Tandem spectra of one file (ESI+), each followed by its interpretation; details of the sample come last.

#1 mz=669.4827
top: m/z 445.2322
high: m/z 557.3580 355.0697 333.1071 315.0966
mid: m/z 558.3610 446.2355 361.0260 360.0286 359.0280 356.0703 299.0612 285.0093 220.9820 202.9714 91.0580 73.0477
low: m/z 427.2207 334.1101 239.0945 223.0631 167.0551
Ion formula probably C36H71NaO7P+. Eluted at 809 s.

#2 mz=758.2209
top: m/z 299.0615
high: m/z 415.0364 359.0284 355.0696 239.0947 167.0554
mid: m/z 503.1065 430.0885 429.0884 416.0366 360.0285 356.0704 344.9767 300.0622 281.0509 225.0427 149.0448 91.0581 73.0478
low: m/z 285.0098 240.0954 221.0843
Likely siloxane background ion. Eluted at 830 s.

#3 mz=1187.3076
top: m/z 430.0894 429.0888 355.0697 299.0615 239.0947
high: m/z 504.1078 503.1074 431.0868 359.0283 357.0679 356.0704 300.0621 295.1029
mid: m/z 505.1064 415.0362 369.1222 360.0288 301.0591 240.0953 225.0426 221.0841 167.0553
Likely siloxane background ion. Eluted at 803 s.

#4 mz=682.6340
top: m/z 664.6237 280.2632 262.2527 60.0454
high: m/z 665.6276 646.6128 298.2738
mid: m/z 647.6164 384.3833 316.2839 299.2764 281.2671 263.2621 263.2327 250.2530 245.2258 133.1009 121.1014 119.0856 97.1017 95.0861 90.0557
By mass alone: 121.1014 C9H13+, 97.1017 C7H13+, 95.0861 C7H11+, 90.0557 C3H8NO2+. Eluted at 844 s.

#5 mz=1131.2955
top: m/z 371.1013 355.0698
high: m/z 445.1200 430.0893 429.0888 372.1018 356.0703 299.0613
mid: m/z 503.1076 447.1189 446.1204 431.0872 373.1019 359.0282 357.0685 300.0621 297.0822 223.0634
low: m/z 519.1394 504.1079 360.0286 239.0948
Likely siloxane background ion. Eluted at 832 s.

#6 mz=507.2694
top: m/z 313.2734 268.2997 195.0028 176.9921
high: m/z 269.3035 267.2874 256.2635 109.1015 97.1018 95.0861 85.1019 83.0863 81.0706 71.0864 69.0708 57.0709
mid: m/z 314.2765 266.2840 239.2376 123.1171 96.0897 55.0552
The ion is C22H45NaO9P+. Eluted at 825 s.

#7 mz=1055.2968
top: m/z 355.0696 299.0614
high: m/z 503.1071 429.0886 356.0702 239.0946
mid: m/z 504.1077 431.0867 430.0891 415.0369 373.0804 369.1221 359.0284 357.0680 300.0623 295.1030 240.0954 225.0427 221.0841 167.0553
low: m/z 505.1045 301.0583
Likely siloxane background ion. Eluted at 876 s.

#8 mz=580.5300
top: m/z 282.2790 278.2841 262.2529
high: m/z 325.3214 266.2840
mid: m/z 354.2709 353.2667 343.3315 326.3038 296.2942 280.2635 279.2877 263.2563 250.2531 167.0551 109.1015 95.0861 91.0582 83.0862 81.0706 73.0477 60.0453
The ion is C36H70NO4+. Eluted at 799 s.

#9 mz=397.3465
top: m/z 81.0707 [C6H9+]
high: m/z 397.3465 [C28H45O+ (precursor)] 107.0495 [C7H7O+] 95.0861 [C7H11+]
mid: m/z 157.1012 [C12H13+] 149.1325 [C11H17+] 147.1166 145.1010 135.1168 [C10H15+] 123.1169 [C9H15+] 121.1013 [C9H13+] 109.1015 [C8H13+] 107.0860 [C8H11+] 97.1018 [C7H13+] 93.0705 [C7H9+] 83.0863 [C6H11+] 82.0740 79.0550 [C6H7+] 71.0864 [C5H11+] 69.0708 [C5H9+] 67.0551 [C5H7+] 57.0709 [C4H9+]
Ion C28H45O+, likely [M+H]+ of C28H44O; structure open. Class: Steroids and steroid derivatives. Eluted at 798 s.
Ranked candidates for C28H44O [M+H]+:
- campesta-3,5-dien-7-one, CC(C)C(C)CCC(C)C1CCC2C3C(=O)C=C4C=CCCC4(C)C3CCC12C 0.10
- not listed 0.90

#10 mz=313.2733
top: m/z 57.0709 [C4H9+]
high: m/z 95.0863 [C7H11+] 71.0864 [C5H11+] 67.0552 [C5H7+] 57.0345 [C3H5O+]
mid: m/z 85.1019 [C6H13+] 83.0862 [C6H11+] 81.0707 [C6H9+] 69.0709 [C5H9+] 58.0741 55.0554 [C4H7+] 53.0032 [C3HO+]
low: m/z 164.0537 109.1014 [C8H13+] 99.0809 97.1017 96.0889 90.9642 89.0603 75.0448 72.0899 69.0740
Likely the lipid MG 16:0 (C19H38O4, [M+H-H2O]+). Eluted at 812 s.

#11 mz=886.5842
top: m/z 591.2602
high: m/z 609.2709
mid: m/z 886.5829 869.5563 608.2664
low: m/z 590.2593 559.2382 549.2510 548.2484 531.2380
Ion formula probably C55H76N5O5+. This ion alone may not settle the call. Eluted at 872 s.

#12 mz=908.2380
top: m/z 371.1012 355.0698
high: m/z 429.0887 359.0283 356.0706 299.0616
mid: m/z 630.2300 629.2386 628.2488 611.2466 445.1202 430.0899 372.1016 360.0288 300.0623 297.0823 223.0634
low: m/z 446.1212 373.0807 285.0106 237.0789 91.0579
Likely siloxane background ion. Eluted at 802 s.

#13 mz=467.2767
top: m/z 155.0103 71.0864 [C5H11+] 57.0709 [C4H9+]
high: m/z 313.2736 109.1015 [C8H13+] 98.9847 [H4O4P+] 95.0861 [C7H11+] 85.1019 [C6H13+] 83.0862 [C6H11+] 81.0707 [C6H9+]
mid: m/z 314.2766 136.9998 [C3H6O4P+] 123.1171 [C9H15+] 97.1016 [C7H13+] 69.0708 [C5H9+] 67.0553 [C5H7+] 57.0345 [C3H5O+]
low: m/z 156.0138 137.1329 111.1180 96.0893 55.0553 [C4H7+]
Ion formula probably C22H44O8P+. Eluted at 812 s.

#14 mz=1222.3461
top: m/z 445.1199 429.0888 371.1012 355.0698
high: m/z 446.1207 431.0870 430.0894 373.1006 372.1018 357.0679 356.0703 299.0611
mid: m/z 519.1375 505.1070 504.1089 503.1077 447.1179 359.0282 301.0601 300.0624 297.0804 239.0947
Likely siloxane background ion. Eluted at 805 s.

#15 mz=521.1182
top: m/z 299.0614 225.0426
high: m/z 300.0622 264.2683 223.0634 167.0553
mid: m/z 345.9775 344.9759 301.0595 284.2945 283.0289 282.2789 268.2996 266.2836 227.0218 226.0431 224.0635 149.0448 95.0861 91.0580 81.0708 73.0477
Likely siloxane background ion. Eluted at 799 s.

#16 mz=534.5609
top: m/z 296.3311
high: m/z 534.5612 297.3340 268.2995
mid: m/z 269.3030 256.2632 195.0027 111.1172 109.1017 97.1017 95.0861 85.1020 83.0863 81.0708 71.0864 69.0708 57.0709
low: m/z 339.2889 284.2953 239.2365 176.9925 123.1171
The ion is C36H72NO+. Eluted at 857 s.

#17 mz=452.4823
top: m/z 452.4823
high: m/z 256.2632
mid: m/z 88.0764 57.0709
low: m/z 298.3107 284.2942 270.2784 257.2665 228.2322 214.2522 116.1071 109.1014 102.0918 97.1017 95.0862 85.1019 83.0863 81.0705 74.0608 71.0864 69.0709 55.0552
By mass alone: 102.0918 C5H12NO+, 95.0862 C7H11+, 88.0764 C4H10NO+, 85.1019 C6H13+, 83.0863 C6H11+, 71.0864 C5H11+. Eluted at 811 s.

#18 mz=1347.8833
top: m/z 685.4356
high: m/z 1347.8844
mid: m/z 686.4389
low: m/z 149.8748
Ion formula probably C84H126NaO8P2+. This ion alone may not settle the call. Some main peaks are unassigned, so the spectrum may be mixed. Eluted at 820 s.

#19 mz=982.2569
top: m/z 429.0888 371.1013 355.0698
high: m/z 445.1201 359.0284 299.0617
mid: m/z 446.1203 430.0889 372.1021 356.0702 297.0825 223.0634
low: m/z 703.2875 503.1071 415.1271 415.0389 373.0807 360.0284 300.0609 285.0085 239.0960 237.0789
Likely siloxane background ion. Eluted at 809 s.

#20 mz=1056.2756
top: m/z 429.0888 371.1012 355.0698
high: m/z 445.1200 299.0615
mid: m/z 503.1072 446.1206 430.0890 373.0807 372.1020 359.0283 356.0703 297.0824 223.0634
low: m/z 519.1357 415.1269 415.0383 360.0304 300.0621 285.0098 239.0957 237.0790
Likely siloxane background ion. Eluted at 821 s.

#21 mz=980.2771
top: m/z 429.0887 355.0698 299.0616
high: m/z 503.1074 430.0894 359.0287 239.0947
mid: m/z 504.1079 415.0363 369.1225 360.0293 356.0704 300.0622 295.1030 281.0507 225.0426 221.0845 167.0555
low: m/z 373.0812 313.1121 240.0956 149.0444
Likely siloxane background ion. Eluted at 864 s.

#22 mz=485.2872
top: m/z 313.2734
high: m/z 314.2770 155.0102 98.9847 [H4O4P+] 95.0862 [C7H11+] 85.1019 [C6H13+] 71.0864 [C5H11+] 57.0709 [C4H9+]
mid: m/z 425.4543 424.4503 173.0210 [C3H10O6P+] 123.1169 [C9H15+] 109.1016 [C8H13+] 97.1018 [C7H13+] 83.0863 [C6H11+] 81.0706 [C6H9+] 69.0708 [C5H9+] 67.0552 [C5H7+] 57.0345 [C3H5O+]
low: m/z 257.2451 239.2366 111.1171
The ion is C22H46O9P+. Class: Glycerophospholipids. Eluted at 806 s.

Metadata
Organism or sample type: Desmonostoc muscorum
Mass spectrometer: Q Exactive Focus
Preparation in this study: SPE fractionation with n-hexane, ethyl acetate and methanol; analysed on a Q Exactive Focus.
Study design: Solid-phase extraction fractions of increasing polarity (n-hexane, ethyl acetate, methanol) from the cyanobacterium Desmonostoc muscorum LEGE 12446 were analysed by LC-MS/MS for natural products.
Strain: LEGE 12446
Material: cyanobacterial biomass extract
Method: Q Exactive Focus
Title: Desmonostoc muscorum LEGE 12446
